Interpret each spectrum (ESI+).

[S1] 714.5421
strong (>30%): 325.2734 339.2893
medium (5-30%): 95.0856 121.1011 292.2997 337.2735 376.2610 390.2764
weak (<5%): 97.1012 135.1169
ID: Likely formula C40H76NO7P ([M+H]+, ion C40H77NO7P+). Retention time: 3446 s.
Annotated peaks: 95.0856 = C7H11+; 97.1012 = C7H13+; 121.1011 = C9H13+; 135.1169 = C10H15+; 292.2997 = C20H38N+; 325.2734 = C20H37O3+; 337.2735 = C21H37O3+; 339.2893 = C21H39O3+

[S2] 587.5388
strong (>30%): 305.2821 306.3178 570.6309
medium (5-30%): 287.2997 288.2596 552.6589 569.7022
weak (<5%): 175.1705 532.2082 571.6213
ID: Best ion formula, uncertain: C39H71O3+. A better scan would help confirm this. Much of the strong signal is not assigned to this ion. Retention time: 3514 s.

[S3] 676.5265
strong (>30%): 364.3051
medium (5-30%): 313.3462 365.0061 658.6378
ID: Best ion formula, uncertain: C37H75NO7P+. A better scan would help confirm this. Retention time: 3477 s.

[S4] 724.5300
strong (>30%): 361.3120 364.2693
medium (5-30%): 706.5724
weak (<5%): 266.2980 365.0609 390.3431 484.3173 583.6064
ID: Best ion formula, uncertain: C41H75NO7P+. Retention time: 3415 s.

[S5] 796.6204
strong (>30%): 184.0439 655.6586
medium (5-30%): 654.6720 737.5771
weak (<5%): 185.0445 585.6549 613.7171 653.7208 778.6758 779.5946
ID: Best ion formula, uncertain: C46H87NO7P+. Retention time: 3447 s.
Annotated peaks: 737.5771 = C43H80NO6P+•

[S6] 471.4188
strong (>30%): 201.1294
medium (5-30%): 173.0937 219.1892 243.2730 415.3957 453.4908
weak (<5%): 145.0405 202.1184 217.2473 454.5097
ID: Best ion formula, uncertain: C32H55O2+. A better scan would help confirm this. Retention time: 3439 s.

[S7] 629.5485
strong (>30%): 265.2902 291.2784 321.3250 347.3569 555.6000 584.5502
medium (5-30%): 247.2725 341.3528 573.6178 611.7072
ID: Composition C41H73O4+; not identified further. A better scan would help confirm this. Much of the strong signal is not assigned to this ion. Retention time: 3459 s.

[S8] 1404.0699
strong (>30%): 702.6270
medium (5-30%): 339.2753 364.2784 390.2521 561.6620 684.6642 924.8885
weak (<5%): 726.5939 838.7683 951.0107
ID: Best ion formula, uncertain: C78H153N2O14P2+. Another ion of the same compound would help confirm this. Much of the strong signal is not assigned to this ion. Retention time: 3494 s.

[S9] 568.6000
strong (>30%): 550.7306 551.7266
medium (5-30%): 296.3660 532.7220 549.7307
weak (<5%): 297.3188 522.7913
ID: Best ion formula, uncertain: C37H78NO2+. Retention time: 3494 s.

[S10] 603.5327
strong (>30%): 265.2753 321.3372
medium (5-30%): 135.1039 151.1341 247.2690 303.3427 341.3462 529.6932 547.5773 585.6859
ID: Composition C39H71O4+; not identified further. A better scan would help confirm this. Much of the strong signal is not assigned to this ion. Retention time: 3414 s.

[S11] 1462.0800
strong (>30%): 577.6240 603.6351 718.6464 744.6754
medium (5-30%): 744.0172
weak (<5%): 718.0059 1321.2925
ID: Best ion formula, uncertain: C78H156N2NaO16P2+. Another ion of the same compound would help confirm this. Much of the strong signal is not assigned to this ion. Retention time: 3415 s.

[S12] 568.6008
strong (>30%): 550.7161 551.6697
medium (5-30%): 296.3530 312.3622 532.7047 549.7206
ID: Composition C37H78NO2+; not identified further. A better scan would help confirm this. Retention time: 3432 s.

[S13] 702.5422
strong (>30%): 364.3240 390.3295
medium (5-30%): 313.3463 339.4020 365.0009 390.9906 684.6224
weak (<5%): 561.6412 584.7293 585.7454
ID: Composition C39H77NO7P+; not identified further. A better scan would help confirm this. Retention time: 3489 s.

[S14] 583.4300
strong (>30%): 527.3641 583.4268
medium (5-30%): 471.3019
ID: Best ion formula, uncertain: C37H60O3P+. A better scan would help confirm this. Retention time: 3449 s.
Annotated peaks: 471.3019 = C29H44O3P+; 527.3641 = C33H52O3P+ (C4H8 lost); 583.4268 = C37H60O3P+ (precursor)
Ranked candidates for C37H59O3P [M+H]+: 0.12 CCCCC(CC)COP1Oc2c(cc(C(C)(C)C)cc2C(C)(C)C)Cc2cc(C(C)(C)C)cc(C(C)(C)C)c2O1; 0.07 CCCCCCCCOP1Oc2c(cc(C(C)(C)C)cc2C(C)(C)C)Cc2cc(C(C)(C)C)cc(C(C)(C)C)c2O1; 0.81 not listed

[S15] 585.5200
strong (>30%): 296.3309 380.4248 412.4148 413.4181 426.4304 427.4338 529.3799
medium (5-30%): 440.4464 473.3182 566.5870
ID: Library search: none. Candidate ion formulas, none certain: C34H69N2O5+ (54% of fragment height). Retention time: 3497 s.

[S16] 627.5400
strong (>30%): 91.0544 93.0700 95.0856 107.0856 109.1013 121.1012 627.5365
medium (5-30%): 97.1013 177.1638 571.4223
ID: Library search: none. No confident formula. Fragments with one fitting formula: 121.1012 C9H13+, 109.1013 C8H13+, 107.0856 C8H11+, 97.1013 C7H13+, 95.0856 C7H11+, 93.0700 C7H9+, 91.0544 C7H7+. Retention time: 3478 s.

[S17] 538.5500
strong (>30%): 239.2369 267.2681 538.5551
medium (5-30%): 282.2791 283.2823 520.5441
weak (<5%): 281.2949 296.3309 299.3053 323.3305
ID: Likely formula C35H71NO2 ([M+H]+, ion C35H72NO2+). Retention time: 3475 s.
Annotated peaks: 239.2369 = C16H31O+; 267.2681 = C18H35O+; 282.2791 = C18H36NO+; 296.3309 = C20H42N+; 323.3305 = C22H43O+; 520.5441 = C35H70NO+ (H2O lost); 538.5551 = C35H72NO2+ (precursor)

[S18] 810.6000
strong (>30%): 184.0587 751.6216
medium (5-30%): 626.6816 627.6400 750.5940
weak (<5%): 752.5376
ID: Best ion formula, uncertain: C46H85NO8P+. A better scan would help confirm this. Much of the strong signal is not assigned to this ion. Retention time: 3402 s.

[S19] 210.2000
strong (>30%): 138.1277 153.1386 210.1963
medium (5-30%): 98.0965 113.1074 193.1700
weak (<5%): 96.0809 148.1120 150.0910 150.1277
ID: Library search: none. No confident formula. Retention time: 3460 s.

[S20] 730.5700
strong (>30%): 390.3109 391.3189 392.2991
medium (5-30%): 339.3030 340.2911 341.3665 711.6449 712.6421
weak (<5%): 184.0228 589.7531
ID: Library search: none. Candidate ion formulas, none certain: C41H81NO7P+ (73% of fragment height). Retention time: 3508 s.

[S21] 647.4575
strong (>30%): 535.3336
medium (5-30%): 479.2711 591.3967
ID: Likely Irgafos 168, CC(C)(C)c1ccc(OP(Oc2ccc(C(C)(C)C)cc2C(C)(C)C)Oc2ccc(C(C)(C)C)cc2C(C)(C)C)c(C(C)(C)C)c1 (C42H63O3P, [M+H]+). Retention time: 3421 s.
Annotated peaks: 479.2711 = C30H40O3P+; 535.3336 = C34H48O3P+; 591.3967 = C38H56O3P+ (C4H8 lost)
Ranked candidates for C42H63O3P [M+H]+: 0.83 Irgafos 168, CC(C)(C)c1ccc(OP(Oc2ccc(C(C)(C)C)cc2C(C)(C)C)Oc2ccc(C(C)(C)C)cc2C(C)(C)C)c(C(C)(C)C)c1; 0.17 not listed

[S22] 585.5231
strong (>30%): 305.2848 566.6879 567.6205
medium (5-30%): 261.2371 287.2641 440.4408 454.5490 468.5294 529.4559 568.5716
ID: Best ion formula, uncertain: C39H69O3+. Another ion of the same compound would help confirm this. Much of the strong signal is not assigned to this ion. Retention time: 3416 s.

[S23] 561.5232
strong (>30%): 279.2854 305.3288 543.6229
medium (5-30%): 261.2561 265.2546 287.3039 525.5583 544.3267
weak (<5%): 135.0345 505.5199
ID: Best ion formula, uncertain: C37H69O3+. A better scan would help confirm this. Much of the strong signal is not assigned to this ion. Retention time: 3495 s.

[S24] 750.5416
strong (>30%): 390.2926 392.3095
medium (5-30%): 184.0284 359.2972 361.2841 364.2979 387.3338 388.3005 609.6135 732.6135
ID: Probably PE 38:4, C43H78NO8P, as [M+H-H2O]+. Retention time: 3448 s.
Annotated peaks: 361.2841 = C20H42O3P+; 388.3005 = C28H38N+

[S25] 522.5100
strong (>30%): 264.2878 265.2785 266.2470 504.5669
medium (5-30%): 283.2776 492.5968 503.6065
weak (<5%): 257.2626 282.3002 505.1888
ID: Reads as inorganic or metal-containing ion. A better scan would help confirm this. Retention time: 3401 s.

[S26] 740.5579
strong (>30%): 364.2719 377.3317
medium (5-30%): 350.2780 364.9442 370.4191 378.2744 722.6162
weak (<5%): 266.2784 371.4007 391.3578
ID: Best ion formula, uncertain: C42H79NO7P+. A better scan would help confirm this. Retention time: 3522 s.

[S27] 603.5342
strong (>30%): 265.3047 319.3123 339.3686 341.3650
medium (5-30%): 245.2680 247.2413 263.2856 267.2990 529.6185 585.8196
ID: Composition C39H71O4+; not identified further. A better scan would help confirm this. Retention time: 3474 s.

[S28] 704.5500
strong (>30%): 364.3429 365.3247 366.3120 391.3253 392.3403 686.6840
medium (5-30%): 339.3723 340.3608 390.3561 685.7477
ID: Best ion formula, uncertain: C39H77NO7P+. What was isolated is the M+2 isotope of that ion. Retention time: 3492 s.

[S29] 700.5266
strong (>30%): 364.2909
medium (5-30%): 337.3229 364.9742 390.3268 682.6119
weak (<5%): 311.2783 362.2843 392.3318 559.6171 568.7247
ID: Best ion formula, uncertain: C39H75NO7P+. Retention time: 3440 s.

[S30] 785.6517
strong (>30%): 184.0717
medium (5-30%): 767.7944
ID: Composition C45H90N2O6P+; not identified further. Retention time: 3523 s.

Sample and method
Organism: Homo sapiens
Instrument: LTQ Orbitrap Velos
Study design: Lipidomics of primary human airway epithelial cells infected with icMERS-CoV or mock-infected, sampled over a 0-48 h time course. The study asks how the host lipid profile changes during coronavirus infection.
Sample: material: primary human airway epithelial cells; time: 0 h; method: lipidomics LC-MS/MS positive mode, HSS T3 column, LTQ Orbitrap Velos; treatment: mock infection
Study: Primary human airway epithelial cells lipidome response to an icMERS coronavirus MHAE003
